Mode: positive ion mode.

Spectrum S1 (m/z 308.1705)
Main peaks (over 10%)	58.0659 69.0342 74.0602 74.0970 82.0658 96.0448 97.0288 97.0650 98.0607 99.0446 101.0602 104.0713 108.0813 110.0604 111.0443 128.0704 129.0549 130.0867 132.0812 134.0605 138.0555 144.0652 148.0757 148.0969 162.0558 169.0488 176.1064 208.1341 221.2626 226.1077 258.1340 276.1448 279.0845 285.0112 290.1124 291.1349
Ion formula probably C13H26NO7+. Confidence 0.78. Observed at 1.2 min.
Peaks:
58.0659 C3H8N+
69.0342 C4H5O+
74.0602 C3H8NO+
74.0970 C4H12N+
82.0658 C5H8N+
96.0448 C5H6NO+
97.0288 C5H5O2+
97.0650 C6H9O+
98.0607 C5H8NO+
99.0446 C5H7O2+
101.0602 C5H9O2+
104.0713 C4H10NO2+
108.0813 C7H10N+
110.0604 C6H8NO+
111.0443 C6H7O2+
128.0704 C6H10NO2+
129.0549 C6H9O3+
130.0867 C6H12NO2+
132.0812 C9H10N+
134.0605 C8H8NO+
138.0555 C7H8NO2+
144.0652 C6H10NO3+
148.0757 C9H10NO+
148.0969 C6H14NO3+
162.0558 C9H8NO2+
176.1064 C11H14NO+
208.1341 C12H18NO2+
226.1077 C11H16NO4+
258.1340 C12H20NO5+
276.1448 C12H22NO6+

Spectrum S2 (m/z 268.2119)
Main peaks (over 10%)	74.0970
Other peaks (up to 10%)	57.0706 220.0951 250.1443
Ion formula probably C12H30NO5+. Confidence 0.58. Observed at 1.2 min.
Peaks:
57.0706 C4H9+

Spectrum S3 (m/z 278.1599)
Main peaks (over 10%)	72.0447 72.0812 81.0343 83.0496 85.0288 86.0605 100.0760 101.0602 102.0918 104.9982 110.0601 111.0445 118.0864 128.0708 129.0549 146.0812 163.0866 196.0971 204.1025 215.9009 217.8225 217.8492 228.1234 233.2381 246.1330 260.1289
Ion formula probably C12H24NO6+. Confidence 0.76. Observed at 1.2 min.
Peaks:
72.0447 C3H6NO+
72.0812 C4H10N+
81.0343 C5H5O+
83.0496 C5H7O+
85.0288 C4H5O2+
86.0605 C4H8NO+
100.0760 C5H10NO+
101.0602 C5H9O2+
102.0918 C5H12NO+
110.0601 C6H8NO+
111.0445 C6H7O2+
118.0864 C5H12NO2+
128.0708 C6H10NO2+
129.0549 C6H9O3+
146.0812 C6H12NO3+
196.0971 C10H14NO3+
228.1234 C11H18NO4+

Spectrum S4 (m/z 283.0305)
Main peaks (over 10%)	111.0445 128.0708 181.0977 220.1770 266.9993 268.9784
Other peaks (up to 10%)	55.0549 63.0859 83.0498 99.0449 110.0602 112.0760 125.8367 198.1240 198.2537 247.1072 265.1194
Likely inorganic or metal-containing ion. This scan alone may not settle the call. Confidence 0.78. Observed at 1.2 min.

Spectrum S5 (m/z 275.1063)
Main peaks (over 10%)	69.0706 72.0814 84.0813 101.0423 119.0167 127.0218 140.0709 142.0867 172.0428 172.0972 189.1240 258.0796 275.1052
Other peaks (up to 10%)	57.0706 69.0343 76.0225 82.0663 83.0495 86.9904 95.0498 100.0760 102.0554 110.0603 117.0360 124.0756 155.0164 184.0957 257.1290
Ion formula probably C11H19N2O4S+. Confidence 0.84. Observed at 1.2 min.
Peaks:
57.0706 C4H9+
69.0343 C4H5O+
69.0706 C5H9+
72.0814 C4H10N+
83.0495 C5H7O+
84.0813 C5H10N+
86.9904 C3H3OS+
95.0498 C6H7O+
100.0760 C5H10NO+
101.0423 C5H9S+
102.0554 C4H8NO2+
110.0603 C6H8NO+
119.0167 C4H7O2S+
124.0756 C7H10NO+
127.0218 C6H7OS+
140.0709 C7H10NO2+
142.0867 C7H12NO2+
155.0164 C7H7O2S+
172.0428 C7H10NO2S+
172.0972 C8H14NO3+
189.1240 C8H17N2O3+
258.0796 C11H16NO4S+
275.1052 C11H19N2O4S+ precursor

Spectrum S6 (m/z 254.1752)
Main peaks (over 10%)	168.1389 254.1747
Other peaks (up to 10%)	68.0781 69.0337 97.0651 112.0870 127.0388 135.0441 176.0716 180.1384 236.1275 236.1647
Ion formula probably C14H24NO3+. Confidence 0.89. Observed at 1.2 min.
Peaks:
69.0337 C4H5O+
97.0651 C6H9O+
127.0388 C6H7O3+
135.0441 C8H7O2+
168.1389 C10H18NO+
180.1384 C11H18NO+
236.1647 C14H22NO2+
254.1747 C14H24NO3+ precursor

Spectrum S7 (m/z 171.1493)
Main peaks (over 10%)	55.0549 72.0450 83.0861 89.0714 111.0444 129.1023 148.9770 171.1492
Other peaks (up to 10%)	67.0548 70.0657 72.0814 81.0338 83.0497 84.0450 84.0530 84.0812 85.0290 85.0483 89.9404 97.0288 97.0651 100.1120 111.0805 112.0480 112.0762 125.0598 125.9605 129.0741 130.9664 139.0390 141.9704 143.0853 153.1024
[M+H]+ of C9H18N2O; best candidate, uncertain: 3-Cyclohexyl-1,1-dimethylurea, CN(C)C(=O)NC1CCCCC1. Confidence 0.62. Observed at 1.3 min.
Peaks:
55.0549 C4H7+
72.0450 C3H6NO+
83.0497 C5H7O+
83.0861 C6H11+
84.0812 C5H10N+
89.0714 C3H9N2O+
129.1023 C6H13N2O+
171.1492 C9H19N2O+ precursor
Possible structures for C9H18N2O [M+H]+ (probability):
3-Cyclohexyl-1,1-dimethylurea, CN(C)C(=O)NC1CCCCC1: 62%
other: 38%

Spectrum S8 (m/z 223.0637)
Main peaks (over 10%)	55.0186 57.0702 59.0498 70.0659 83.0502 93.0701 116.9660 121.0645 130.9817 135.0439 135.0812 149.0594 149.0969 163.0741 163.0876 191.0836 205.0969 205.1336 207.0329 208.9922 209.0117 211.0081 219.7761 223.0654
By mass alone: 93.0701 C7H9+, 57.0702 C4H9+. No formula scored well. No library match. Observed at 1.3 min.

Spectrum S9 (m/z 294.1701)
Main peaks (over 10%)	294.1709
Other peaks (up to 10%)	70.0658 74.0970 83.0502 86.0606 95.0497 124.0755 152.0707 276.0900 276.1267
Ion formula probably C16H24NO4+. Confidence 0.78. Observed at 1.3 min.
Peaks:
70.0658 C4H8N+
74.0970 C4H12N+
83.0502 C5H7O+
86.0606 C4H8NO+
95.0497 C6H7O+
124.0755 C7H10NO+
152.0707 C8H10NO2+
294.1709 C16H24NO4+ precursor

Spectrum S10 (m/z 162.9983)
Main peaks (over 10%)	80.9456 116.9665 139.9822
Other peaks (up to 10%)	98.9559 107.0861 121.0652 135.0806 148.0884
Likely inorganic or metal-containing ion. Confidence 0.80. Observed at 1.3 min.

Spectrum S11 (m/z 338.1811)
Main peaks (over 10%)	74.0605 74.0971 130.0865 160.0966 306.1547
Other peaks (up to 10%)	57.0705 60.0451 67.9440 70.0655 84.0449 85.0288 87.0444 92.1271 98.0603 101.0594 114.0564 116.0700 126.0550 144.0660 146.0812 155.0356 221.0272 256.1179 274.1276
Likely formula C14H27NO8 ([M+H]+, ion C14H28NO8+). Confidence 0.84. Observed at 1.3 min.
Peaks:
57.0705 C4H9+
60.0451 C2H6NO+
70.0655 C4H8N+
74.0605 C3H8NO+
74.0971 C4H12N+
84.0449 C4H6NO+
85.0288 C4H5O2+
87.0444 C4H7O2+
98.0603 C5H8NO+
101.0594 C5H9O2+
116.0700 C5H10NO2+
126.0550 C6H8NO2+
130.0865 C6H12NO2+
144.0660 C6H10NO3+
146.0812 C6H12NO3+
160.0966 C7H14NO3+
256.1179 C12H18NO5+
306.1547 C13H24NO7+

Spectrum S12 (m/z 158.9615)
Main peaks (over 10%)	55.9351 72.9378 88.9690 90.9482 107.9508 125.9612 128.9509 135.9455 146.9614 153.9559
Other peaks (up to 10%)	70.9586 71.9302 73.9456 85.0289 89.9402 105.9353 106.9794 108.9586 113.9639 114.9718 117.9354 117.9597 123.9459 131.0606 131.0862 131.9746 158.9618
Likely inorganic or metal-containing ion. Confidence 0.80. Observed at 1.3 min.

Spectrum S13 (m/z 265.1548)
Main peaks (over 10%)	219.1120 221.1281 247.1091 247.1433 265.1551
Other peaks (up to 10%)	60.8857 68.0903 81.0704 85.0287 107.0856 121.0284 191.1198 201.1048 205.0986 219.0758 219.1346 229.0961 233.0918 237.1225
The ion is C14H21N2O3+. This scan alone may not settle the call. Observed at 1.3 min.

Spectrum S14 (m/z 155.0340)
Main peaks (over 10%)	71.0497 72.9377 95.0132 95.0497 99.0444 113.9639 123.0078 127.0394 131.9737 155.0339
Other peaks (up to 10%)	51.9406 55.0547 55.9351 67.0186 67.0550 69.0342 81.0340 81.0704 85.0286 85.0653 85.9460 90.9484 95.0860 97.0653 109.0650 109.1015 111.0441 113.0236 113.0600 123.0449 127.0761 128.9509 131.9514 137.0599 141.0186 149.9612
Likely formula C7H6O4 ([M+H]+, ion C7H7O4+). Confidence 0.71. Observed at 1.4 min.
Peaks:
67.0550 C5H7+
71.0497 C4H7O+
81.0340 C5H5O+
95.0132 C5H3O2+
99.0444 C5H7O2+
113.0236 C5H5O3+
127.0394 C6H7O3+
141.0186 C6H5O4+
155.0339 C7H7O4+ precursor

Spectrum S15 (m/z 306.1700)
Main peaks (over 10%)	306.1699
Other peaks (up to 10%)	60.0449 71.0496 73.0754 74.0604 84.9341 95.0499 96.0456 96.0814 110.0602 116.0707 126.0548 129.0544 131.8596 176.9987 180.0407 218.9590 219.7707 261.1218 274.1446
Ion formula probably C17H24NO4+. This scan alone may not settle the call. Confidence 0.86. Observed at 1.4 min.
Peaks:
60.0449 C2H6NO+
71.0496 C4H7O+
74.0604 C3H8NO+
95.0499 C6H7O+
96.0814 C6H10N+
110.0602 C6H8NO+
116.0707 C5H10NO2+
126.0548 C6H8NO2+
129.0544 C6H9O3+
274.1446 C16H20NO3+
306.1699 C17H24NO4+ precursor
Possible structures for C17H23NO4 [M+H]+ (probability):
CCOC(=O)C=C1NC(C)(C)Cc2cc(OC)c(OC)cc21: 5%
CC(=O)OC1CC2CC(O)C(C(O)c3ccccc3)C1N2C: 4%
CN1C2COCC1CC(O)(c1ccccc1C1OCCO1)C2: 4%
other: 87%

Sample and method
Source given for the study: environmental samples
Mass spectrometer: Q Exactive HF
Preparation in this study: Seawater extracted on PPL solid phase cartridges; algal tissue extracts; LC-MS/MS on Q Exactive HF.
Extract: PPL solid phase extraction
Material: seawater dissolved organic matter
Water position: Mid_water
Setting: kelp forest site 1
Project: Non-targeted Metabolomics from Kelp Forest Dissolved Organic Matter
